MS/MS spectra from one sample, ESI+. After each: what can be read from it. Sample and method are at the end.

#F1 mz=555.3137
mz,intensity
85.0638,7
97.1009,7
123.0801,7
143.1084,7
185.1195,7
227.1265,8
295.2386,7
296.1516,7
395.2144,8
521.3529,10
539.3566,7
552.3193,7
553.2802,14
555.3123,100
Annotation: Best ion formula, uncertain: C27H48NaO10+. This ion alone may not settle the call. Retention 4.7 min.

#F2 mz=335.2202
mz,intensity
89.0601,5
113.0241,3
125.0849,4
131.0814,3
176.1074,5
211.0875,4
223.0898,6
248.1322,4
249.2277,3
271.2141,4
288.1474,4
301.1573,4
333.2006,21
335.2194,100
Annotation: Best ion formula, uncertain: C20H31O4+. A better scan would help confirm this. Retention 4.7 min.

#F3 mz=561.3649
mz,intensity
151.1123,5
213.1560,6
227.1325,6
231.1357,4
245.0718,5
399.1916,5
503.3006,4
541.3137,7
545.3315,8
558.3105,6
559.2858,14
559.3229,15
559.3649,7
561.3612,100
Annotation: Unknown. Retention 4.7 min.

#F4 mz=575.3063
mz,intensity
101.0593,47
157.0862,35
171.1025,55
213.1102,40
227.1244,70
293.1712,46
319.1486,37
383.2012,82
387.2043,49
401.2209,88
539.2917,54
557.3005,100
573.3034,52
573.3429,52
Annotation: Best ion formula, uncertain: C28H47O12+. A better scan would help confirm this. Much of the strong signal is not assigned to this ion. Retention 4.7 min.

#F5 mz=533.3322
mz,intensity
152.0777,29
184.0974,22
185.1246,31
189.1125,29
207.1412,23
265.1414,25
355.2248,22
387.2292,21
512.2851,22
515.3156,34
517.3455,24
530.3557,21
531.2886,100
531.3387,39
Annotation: Best ion formula, uncertain: C27H49O10+. A better scan would help confirm this. Retention 4.6 min.

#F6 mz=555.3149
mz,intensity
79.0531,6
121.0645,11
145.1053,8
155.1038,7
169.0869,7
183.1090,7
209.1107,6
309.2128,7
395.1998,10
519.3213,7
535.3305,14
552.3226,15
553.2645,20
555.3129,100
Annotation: By mass alone: 121.0645 C8H9O+. Retention 4.7 min.

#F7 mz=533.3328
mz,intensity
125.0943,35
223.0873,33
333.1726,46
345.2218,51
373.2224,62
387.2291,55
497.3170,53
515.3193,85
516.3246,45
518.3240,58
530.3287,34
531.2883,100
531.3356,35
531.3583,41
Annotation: No annotation. Retention 4.7 min.

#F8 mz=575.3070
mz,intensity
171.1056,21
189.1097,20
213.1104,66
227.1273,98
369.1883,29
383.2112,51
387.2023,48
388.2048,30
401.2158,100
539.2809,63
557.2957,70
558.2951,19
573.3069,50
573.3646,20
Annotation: Best ion formula, uncertain: C28H47O12+. A better scan would help confirm this. Retention 4.7 min.
